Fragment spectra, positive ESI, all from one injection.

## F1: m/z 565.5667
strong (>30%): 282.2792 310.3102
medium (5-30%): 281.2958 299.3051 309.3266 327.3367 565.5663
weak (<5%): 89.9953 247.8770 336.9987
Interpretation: [M+H]+ of C36H72N2O2; probably N-[2-(hexadecanoylamino)ethyl]octadecanamide, CCCCCCCCCCCCCCCCCC(=O)NCCNC(=O)CCCCCCCCCCCCCCC or a near isomer. Likely class: Fatty Acyls. (p = 0.73). RT = 696 s.
Structure candidates for C36H72N2O2 [M+H]+, most likely first: N-[2-(hexadecanoylamino)ethyl]octadecanamide, CCCCCCCCCCCCCCCCCC(=O)NCCNC(=O)CCCCCCCCCCCCCCC, p=0.73; not listed, p=0.27
Peak formulas, by exact mass: 281.2958 C18H37N2+; 282.2792 C18H36NO+; 299.3051 C18H39N2O+; 309.3266 C20H41N2+; 310.3102 C20H40NO+; 327.3367 C20H43N2O+; 565.5663 precursor

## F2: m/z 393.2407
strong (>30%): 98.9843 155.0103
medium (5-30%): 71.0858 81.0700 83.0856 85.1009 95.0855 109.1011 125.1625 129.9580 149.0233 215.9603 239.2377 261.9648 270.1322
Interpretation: The ion is C19H38O6P+. Likely class: Glycerophospholipids. (p = 0.99). RT = 715 s.
Peak formulas, by exact mass: 71.0858 C5H11+; 81.0700 C6H9+; 83.0856 C6H11+; 85.1009 C6H13+; 95.0855 C7H11+; 98.9843 H4O4P+; 109.1011 C8H13+; 149.0233 C8H5O3+; 155.0103 C3H8O5P+; 239.2377 C16H31O+

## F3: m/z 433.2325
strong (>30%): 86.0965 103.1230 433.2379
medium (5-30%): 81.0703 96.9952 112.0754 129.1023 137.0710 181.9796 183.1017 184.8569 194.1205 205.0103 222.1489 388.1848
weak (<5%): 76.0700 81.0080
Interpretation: No annotation. RT = 754 s

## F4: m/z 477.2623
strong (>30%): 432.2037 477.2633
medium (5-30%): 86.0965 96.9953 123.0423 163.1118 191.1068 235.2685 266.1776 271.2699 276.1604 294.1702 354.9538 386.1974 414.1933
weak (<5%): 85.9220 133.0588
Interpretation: Mass differences fit C2H7N to 432.2037. RT = 752 s

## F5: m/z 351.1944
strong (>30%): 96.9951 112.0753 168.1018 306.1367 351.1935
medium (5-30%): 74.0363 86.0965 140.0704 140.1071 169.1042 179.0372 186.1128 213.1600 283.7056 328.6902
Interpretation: Mass differences fit C2H7N to 306.1367. Tentative formulas, best first: C15H31N2O5S+ (score 0.09, explains 91%). RT = 765 s

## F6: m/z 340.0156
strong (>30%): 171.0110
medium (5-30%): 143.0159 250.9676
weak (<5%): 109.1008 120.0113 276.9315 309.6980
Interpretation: Tentative formulas, best first: C10H14NO8S2+ (score 0.43, explains 88%); C13H11ClN3O4S+ (score 0.08, explains 83%). RT = 678 s

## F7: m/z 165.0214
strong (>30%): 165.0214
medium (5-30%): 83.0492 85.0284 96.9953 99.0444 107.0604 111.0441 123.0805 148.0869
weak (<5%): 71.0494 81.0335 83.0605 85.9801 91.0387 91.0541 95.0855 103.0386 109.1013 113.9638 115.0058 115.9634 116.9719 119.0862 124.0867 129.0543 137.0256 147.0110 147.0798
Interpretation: Mass differences fit H2O to 147.0110, CO to 137.0256. RT = 761 s

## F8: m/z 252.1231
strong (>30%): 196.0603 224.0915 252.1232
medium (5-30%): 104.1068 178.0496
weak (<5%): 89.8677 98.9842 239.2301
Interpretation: [M+H]+ of C13H17NO4, probably CCOC(=O)c1cc(C(=O)OCC)c(C)nc1C. Likely class: Pyridines and derivatives. (p = 0.73). RT = 667 s.
Structure candidates for C13H17NO4 [M+H]+, most likely first: CCOC(=O)c1cc(C(=O)OCC)c(C)nc1C, p=0.73; diethyl 2-ethylpyridine-3,5-dicarboxylate, CCOC(=O)c1cnc(CC)c(C(=O)OCC)c1, p=0.08; not listed, p=0.19
Peak formulas, by exact mass: 104.1068 C5H14NO+; 178.0496 C9H8NO3+; 196.0603 C9H10NO4+; 224.0915 C11H14NO4+; 252.1232 precursor

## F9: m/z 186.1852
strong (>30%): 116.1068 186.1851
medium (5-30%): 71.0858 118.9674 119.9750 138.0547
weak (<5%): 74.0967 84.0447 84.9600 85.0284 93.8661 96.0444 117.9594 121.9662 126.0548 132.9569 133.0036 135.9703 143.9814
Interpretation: C11H24NO+; most likely C11H23NO as [M+H]+. No structure assigned. A better scan would help confirm this. (p = 0.93). RT = 696 s.
Structure candidates for C11H23NO [M+H]+, most likely first: CCC(C)CNC(=O)C(C)C(C)C (in silico), p=0.13; 3-methyl-N-(2-methylbutyl)pentanamide, CCC(C)CNC(=O)CC(C)CC, p=0.04; N-[(2S)-2-methylbutyl]hexanamide, CCCCCC(=O)NCC(C)CC, p=0.03; N-pentylhexanamide, CCCCCNC(=O)CCCCC, p=0.03; not listed, p=0.77
Peak formulas, by exact mass: 71.0858 C5H11+; 74.0967 C4H12N+; 116.1068 C6H14NO+; 186.1851 precursor

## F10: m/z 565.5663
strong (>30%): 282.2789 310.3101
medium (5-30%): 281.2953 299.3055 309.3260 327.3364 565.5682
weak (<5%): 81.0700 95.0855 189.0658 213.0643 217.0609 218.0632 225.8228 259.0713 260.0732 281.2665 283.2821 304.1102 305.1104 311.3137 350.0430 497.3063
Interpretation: [M+H]+ of C36H72N2O2; probably N-[2-(hexadecanoylamino)ethyl]octadecanamide, CCCCCCCCCCCCCCCCCC(=O)NCCNC(=O)CCCCCCCCCCCCCCC or a near isomer. Likely class: Fatty Acyls. (p = 0.73). RT = 738 s.
Structure candidates for C36H72N2O2 [M+H]+, most likely first: N-[2-(hexadecanoylamino)ethyl]octadecanamide, CCCCCCCCCCCCCCCCCC(=O)NCCNC(=O)CCCCCCCCCCCCCCC, p=0.73; not listed, p=0.27
Peak formulas, by exact mass: 281.2953 C18H37N2+; 282.2789 C18H36NO+; 299.3055 C18H39N2O+; 309.3260 C20H41N2+; 310.3101 C20H40NO+; 327.3364 C20H43N2O+; 565.5682 precursor

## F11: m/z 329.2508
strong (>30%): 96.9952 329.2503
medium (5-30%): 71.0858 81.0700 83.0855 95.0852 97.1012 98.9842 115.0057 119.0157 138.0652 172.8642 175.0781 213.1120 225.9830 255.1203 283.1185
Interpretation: Not annotated. RT = 709 s

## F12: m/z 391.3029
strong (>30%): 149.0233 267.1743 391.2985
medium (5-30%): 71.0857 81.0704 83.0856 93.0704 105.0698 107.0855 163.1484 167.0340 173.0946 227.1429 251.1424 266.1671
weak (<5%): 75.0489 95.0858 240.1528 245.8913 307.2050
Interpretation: Unknown. RT = 775 s

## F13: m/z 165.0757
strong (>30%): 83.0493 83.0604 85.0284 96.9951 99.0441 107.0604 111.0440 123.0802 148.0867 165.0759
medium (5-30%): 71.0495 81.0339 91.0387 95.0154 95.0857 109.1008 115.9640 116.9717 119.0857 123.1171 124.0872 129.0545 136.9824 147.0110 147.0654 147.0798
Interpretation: C6H13O5+; most likely C6H12O5 as [M+H]+. No structure assigned. RT = 783 s

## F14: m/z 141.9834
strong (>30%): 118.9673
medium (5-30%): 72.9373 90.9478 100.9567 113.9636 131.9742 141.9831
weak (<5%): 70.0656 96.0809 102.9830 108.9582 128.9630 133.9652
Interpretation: Likely inorganic or metal-containing ion. (p = 0.80). RT = 734 s

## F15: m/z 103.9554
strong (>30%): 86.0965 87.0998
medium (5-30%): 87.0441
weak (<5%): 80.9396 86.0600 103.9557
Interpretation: Not annotated. RT = 786 s

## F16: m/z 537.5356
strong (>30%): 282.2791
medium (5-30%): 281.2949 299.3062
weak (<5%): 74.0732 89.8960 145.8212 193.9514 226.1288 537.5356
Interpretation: [M+H]+ of C34H68N2O2; probably N-[2-(hexadecanoylamino)ethyl]hexadecanamide, CCCCCCCCCCCCCCCC(=O)NCCNC(=O)CCCCCCCCCCCCCCC or a near isomer. Likely class: Fatty Acyls. (p = 0.73). RT = 705 s.
Structure candidates for C34H68N2O2 [M+H]+, most likely first: N-[2-(hexadecanoylamino)ethyl]hexadecanamide, CCCCCCCCCCCCCCCC(=O)NCCNC(=O)CCCCCCCCCCCCCCC, p=0.73; 2-hexyl-N-[2-(2-hexyldecanoylamino)ethyl]decanamide, CCCCCCCCC(CCCCCC)C(=O)NCCNC(=O)C(CCCCCC)CCCCCCCC, p=0.04; not listed, p=0.23
Peak formulas, by exact mass: 281.2949 C18H37N2+; 282.2791 C18H36NO+; 299.3062 C18H39N2O+; 537.5356 precursor

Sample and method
MS platform: Q Exactive
Study design: Validation of annotations of leucinostatins and streptomycins in culture extracts of a fungal symbiont (Penicillium/Ampelomyces). Authentic compounds were co-injected with the extract, with blank injections between samples.
Run details: method: Q Exactive, Scherzo column; run type: blank
Title: Fungal symbiont annotation validation
